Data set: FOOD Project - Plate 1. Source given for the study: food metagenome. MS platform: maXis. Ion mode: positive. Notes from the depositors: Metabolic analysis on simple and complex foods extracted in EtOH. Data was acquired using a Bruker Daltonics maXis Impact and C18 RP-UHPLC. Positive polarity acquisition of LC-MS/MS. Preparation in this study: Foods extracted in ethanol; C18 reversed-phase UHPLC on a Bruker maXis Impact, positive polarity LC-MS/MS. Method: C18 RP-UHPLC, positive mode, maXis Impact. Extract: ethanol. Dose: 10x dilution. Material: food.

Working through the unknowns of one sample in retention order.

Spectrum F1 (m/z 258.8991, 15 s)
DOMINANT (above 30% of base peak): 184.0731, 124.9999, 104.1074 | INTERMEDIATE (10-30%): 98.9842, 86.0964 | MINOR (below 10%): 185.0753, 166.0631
No confident formula. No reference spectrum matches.

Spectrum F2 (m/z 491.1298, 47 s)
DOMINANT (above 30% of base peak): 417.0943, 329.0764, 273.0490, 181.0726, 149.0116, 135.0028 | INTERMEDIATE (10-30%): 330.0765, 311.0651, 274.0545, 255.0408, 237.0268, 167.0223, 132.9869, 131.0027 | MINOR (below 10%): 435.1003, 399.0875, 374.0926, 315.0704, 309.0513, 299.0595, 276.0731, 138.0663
Neutral losses: C6H10O5 to 329.0764, C6H12O6 to 311.0651, C12H20O10 to 167.0223. Fragments with one fitting formula: 138.0663 C6H8N3O+. No confident formula. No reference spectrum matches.

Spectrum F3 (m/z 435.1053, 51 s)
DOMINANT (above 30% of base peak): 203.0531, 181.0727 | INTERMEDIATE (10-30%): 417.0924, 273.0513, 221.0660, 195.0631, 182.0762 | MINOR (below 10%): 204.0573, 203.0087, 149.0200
Neutral losses: C6H10O5 to 273.0513. No confident formula. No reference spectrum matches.

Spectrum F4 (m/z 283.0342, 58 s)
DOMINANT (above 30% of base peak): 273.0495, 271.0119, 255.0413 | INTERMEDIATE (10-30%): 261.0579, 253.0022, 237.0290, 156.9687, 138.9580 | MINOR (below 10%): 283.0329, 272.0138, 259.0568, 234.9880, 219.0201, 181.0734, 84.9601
Likely metal adduct ion.

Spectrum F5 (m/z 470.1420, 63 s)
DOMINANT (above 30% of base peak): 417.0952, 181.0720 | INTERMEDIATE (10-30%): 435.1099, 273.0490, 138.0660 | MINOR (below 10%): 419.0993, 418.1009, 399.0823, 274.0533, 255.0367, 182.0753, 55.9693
Fragments with one fitting formula: 138.0660 C6H8N3O+. Candidate ion formulas, none certain: C20H28N3O6S2+ (score 0.27, explains 87%); C20H20N7O7+ (score 0.13, explains 87%). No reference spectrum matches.

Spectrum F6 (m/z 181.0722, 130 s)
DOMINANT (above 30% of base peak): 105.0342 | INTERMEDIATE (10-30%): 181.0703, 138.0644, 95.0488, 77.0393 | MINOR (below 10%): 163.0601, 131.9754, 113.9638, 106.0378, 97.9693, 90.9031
Ion formula probably C7H9N4O2+.

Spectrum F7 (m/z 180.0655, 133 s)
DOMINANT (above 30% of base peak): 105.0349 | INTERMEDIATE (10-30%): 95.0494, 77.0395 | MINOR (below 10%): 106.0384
Composition C9H10NO3+; not identified further. This scan alone may not settle the call.

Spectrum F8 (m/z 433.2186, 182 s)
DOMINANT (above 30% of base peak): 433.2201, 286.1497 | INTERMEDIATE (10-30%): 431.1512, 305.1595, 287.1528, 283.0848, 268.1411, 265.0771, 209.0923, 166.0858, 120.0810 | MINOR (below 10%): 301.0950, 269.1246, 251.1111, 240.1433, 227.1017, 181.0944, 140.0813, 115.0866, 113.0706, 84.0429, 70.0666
C20H29N6O5+; most likely C20H28N6O5 as [M+H]+. No structure assigned.

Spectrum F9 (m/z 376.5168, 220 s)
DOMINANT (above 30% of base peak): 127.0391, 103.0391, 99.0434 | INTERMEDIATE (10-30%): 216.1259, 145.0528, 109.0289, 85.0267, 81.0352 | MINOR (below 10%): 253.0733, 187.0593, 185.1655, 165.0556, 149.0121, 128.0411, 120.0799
Fragments with one fitting formula: 127.0391 C6H7O3+, 109.0289 C6H5O2+, 103.0391 C4H7O3+. No confident formula. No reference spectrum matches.

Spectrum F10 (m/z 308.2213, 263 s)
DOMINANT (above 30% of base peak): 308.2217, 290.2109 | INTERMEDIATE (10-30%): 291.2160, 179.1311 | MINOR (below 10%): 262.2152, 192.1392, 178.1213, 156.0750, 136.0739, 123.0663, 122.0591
Neutral losses: H2O to 290.2109, CH2O2 to 262.2152. Candidate ion formulas, none certain: C18H30NO3+ (score 0.93, explains 49%). The first would be C18H29NO3 as [M+H]+. If C18H30NO3+: fragments: 290.2109 C18H28NO2+, 192.1392 C12H18NO+. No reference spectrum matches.

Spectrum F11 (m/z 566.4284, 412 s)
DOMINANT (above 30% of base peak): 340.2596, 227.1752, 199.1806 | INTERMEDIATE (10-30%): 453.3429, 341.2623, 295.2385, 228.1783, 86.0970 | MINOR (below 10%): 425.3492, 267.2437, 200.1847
[M+H]+ of C30H55N5O5; a weak lead is Viscumamide, CCC(C)C1NC(=O)C(CC(C)C)NC(=O)C(C(C)CC)NC(=O)C(CC(C)C)NC(=O)C(CC(C)C)NC1=O or something close to it.
Peaks:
- 453.3429 C24H45N4O4+ (C6H11NO lost)
- 425.3492 C23H45N4O3+ (C7H11NO2 lost)
- 340.2596 C18H34N3O3+
- 295.2385 C17H31N2O2+
- 267.2437 C16H31N2O+
- 227.1752 C12H23N2O2+
- 199.1806 C11H23N2O+
- 86.0970 C5H12N+
Possible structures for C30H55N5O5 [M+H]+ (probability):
- CC(C)CC1NC(=O)C(CC(C)C)NC(=O)C(CC(C)C)NC(=O)C(CC(C)C)NC(=O)C(CC(C)C)NC1=O (19%)
- Viscumamide, CCC(C)C1NC(=O)C(CC(C)C)NC(=O)C(C(C)CC)NC(=O)C(CC(C)C)NC(=O)C(CC(C)C)NC1=O (13%)
- Clavatustide C, CCC(C)C1NC(=O)C(CC(C)C)NC(=O)C(CC(C)C)NC(=O)C(CC(C)C)NC(=O)C(C(C)CC)NC1=O (7%)
- Cyclo-(L-Ile-Leu-Leu-Leu-Leu), CCC(C)C1NC(=O)C(CC(C)C)NC(=O)C(CC(C)C)NC(=O)C(CC(C)C)NC(=O)C(CC(C)C)NC1=O (7%)
- something else (54%)

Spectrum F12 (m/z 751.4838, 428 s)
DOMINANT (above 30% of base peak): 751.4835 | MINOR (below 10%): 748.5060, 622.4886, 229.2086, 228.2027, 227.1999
Composition C36H72NaO14+; not identified further. This ion alone may not settle the call.

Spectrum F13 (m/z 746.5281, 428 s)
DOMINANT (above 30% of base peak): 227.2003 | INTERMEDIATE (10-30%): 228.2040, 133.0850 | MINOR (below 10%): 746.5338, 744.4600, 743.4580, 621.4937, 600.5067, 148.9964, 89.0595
[M+NH4]+ of C36H72O14; a weak lead is CCCCCCCCCCCC(=O)OCCOCCOCCOCCOCCOCCOCCOCCOCCOCCOCCOCCO or something close to it.
Peaks:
- 746.5338 precursor
- 621.4937 C34H69O9+ (C2H7NO5 lost)
- 227.2003 C14H27O2+
- 89.0595 C4H9O2+
Possible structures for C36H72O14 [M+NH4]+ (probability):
- CCCCCCCCCCCC(=O)OCCOCCOCCOCCOCCOCCOCCOCCOCCOCCOCCOCCO (69%)
- something else (31%)

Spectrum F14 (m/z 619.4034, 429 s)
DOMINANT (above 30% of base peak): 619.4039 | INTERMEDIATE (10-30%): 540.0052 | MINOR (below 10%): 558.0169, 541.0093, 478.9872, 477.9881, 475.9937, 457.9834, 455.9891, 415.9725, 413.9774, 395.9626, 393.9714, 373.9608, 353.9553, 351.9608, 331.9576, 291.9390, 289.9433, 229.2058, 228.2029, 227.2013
Ion formula probably C30H60NaO11+.

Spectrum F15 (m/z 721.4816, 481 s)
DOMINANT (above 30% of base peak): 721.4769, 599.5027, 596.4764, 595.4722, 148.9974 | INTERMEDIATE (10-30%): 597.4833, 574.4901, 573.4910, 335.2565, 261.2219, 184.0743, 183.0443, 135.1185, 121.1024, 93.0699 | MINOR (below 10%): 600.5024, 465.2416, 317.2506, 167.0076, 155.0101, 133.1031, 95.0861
C39H71NaO8P+; most likely C39H71O8P as [M+Na]+. No structure assigned.
Peaks:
- 721.4769 precursor
- 599.5027 C37H68NaO4+ (C2H3O4P lost)
- 597.4833 C37H66NaO4+ (C2H5O4P lost)
- 573.4910 C37H65O4+ (C2H6NaO4P lost)
- 335.2565 C19H36NaO3+
- 261.2219 C18H29O+
- 183.0443 C12H7O2+
- 167.0076 C2H9NaO5P+
- 148.9974 C2H7NaO4P+
- 95.0861 C7H11+
- 93.0699 C7H9+
Possible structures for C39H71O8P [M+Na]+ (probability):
- CCC=CCC=CCC=CCCCCCCCC(=O)OC(COC(=O)CCCCCCCCCCCCCCC)COP(=O)(O)OCC (30%)
- CCCCCC=CCCCCCCCC(=O)OCC(COP(=O)(O)OCC)OC(=O)CCCCCCCC=CCC=CCCCCCC (5%)
- CCC=CCC=CCC=CCCCCCCCCCC(=O)OC(COC(=O)CCCCCCCCCCCCC)COP(=O)(O)OCC (4%)
- something else (61%)

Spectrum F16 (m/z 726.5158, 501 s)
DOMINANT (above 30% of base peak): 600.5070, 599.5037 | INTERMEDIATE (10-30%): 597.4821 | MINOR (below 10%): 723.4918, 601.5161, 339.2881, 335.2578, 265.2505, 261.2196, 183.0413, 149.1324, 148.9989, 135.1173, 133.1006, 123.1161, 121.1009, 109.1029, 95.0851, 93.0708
Fragments with one fitting formula: 135.1173 C10H15+, 121.1009 C9H13+, 95.0851 C7H11+. No confident formula. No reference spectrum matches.

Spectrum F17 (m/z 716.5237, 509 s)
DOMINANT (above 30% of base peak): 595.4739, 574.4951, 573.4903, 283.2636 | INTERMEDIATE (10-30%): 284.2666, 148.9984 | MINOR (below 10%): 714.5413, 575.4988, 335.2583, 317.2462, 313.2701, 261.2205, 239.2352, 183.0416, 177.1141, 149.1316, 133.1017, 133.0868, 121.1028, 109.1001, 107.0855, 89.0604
Ion formula probably C39H75NO8P+.
Peaks:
- 595.4739 C35H66NO4P+•
- 573.4903 C37H65O4+ (C2H10NO4P lost)
- 335.2583 C21H35O3+
- 317.2462 C21H33O2+
- 283.2636 C18H35O2+
- 261.2205 C18H29O+
- 183.0416 C5H12O5P+
- 133.1017 C10H13+
- 107.0855 C8H11+

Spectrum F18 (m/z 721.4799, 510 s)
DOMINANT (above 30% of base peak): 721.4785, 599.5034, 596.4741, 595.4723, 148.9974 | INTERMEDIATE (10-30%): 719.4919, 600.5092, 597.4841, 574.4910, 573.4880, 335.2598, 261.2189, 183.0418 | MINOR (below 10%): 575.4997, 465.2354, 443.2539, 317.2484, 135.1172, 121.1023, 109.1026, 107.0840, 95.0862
C39H71NaO8P+; most likely C39H71O8P as [M+Na]+. No structure assigned.
Peaks:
- 721.4785 precursor
- 599.5034 C37H68NaO4+ (C2H3O4P lost)
- 597.4841 C37H66NaO4+ (C2H5O4P lost)
- 575.4997 C35H68NaO4+ (C4H3O4P lost)
- 335.2598 C21H35O3+
- 317.2484 C21H33O2+
- 261.2189 C16H30NaO+
- 148.9974 C2H7NaO4P+
- 135.1172 C10H15+
- 121.1023 C9H13+
- 95.0862 C7H11+
Possible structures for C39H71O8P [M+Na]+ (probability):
- CCC=CCC=CCC=CCCCCCCCC(=O)OC(COC(=O)CCCCCCCCCCCCCCC)COP(=O)(O)OCC (30%)
- CCCCCC=CCCCCCCCC(=O)OCC(COP(=O)(O)OCC)OC(=O)CCCCCCCC=CCC=CCCCCCC (5%)
- CCC=CCC=CCC=CCCCCCCCCCC(=O)OC(COC(=O)CCCCCCCCCCCCC)COP(=O)(O)OCC (4%)
- something else (61%)

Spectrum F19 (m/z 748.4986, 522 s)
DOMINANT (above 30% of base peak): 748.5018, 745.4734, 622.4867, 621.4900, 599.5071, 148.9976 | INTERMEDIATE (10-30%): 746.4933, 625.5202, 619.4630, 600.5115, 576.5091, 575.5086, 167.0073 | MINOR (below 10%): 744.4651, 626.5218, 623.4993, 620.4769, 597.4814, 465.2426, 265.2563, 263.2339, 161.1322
[M+Na]+ of C41H73O8P; a weak lead is CCC=CCC=CCC=CCCCCCCCCCC(=O)OC(COC(=O)CCCCCCCC=CCCCCCCC)COP(=O)(O)OC or something close to it. Class: Glycerophospholipids. The selected precursor is its M+1 isotope peak.

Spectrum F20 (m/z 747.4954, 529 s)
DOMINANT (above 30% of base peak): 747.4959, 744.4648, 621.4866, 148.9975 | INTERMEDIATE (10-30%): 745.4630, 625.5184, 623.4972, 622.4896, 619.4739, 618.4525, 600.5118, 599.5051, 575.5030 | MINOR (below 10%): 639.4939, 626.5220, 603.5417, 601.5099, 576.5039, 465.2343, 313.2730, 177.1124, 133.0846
C41H73NaO8P+; most likely C41H73O8P as [M+Na]+. No structure assigned.
Peaks:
- 747.4959 precursor
- 639.4939 C39H68NaO5+ (C2H5O3P lost)
- 625.5184 C39H70NaO4+ (C2H3O4P lost)
- 599.5051 C39H67O4+ (C2H6NaO4P lost)
- 313.2730 C19H37O3+
- 148.9975 C2H7NaO4P+
Possible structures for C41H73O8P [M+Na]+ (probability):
- CCC=CCC=CCC=CCCCCCCCC(=O)OC(COC(=O)CCCCCCCC=CCCCCCCCC)COP(=O)(O)OCC (24%)
- CCCC=CCC=CCCCCCCCC(=O)OCC(COP(=O)(O)OCC)OC(=O)CCCCCCCCCC=CCC=CCCCCC (7%)
- something else (69%)

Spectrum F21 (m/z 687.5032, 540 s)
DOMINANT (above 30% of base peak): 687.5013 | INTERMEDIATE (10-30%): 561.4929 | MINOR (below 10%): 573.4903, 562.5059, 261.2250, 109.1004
Ion formula probably C36H72NaO10+. This ion alone may not settle the call.

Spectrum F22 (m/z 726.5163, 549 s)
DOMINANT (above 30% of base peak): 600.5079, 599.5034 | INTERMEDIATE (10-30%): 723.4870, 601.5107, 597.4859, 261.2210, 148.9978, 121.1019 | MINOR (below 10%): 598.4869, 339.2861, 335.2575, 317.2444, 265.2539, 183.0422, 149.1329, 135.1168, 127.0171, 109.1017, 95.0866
[M+H]+ of C41H73O8P; a weak lead is CCC=CCC=CCC=CCCCCCC(=O)OC(COC(=O)CCCCCCCCCC=CCCCCCCCC)COP(=O)(O)OCC or something close to it. The selected precursor is its M+1 isotope peak.
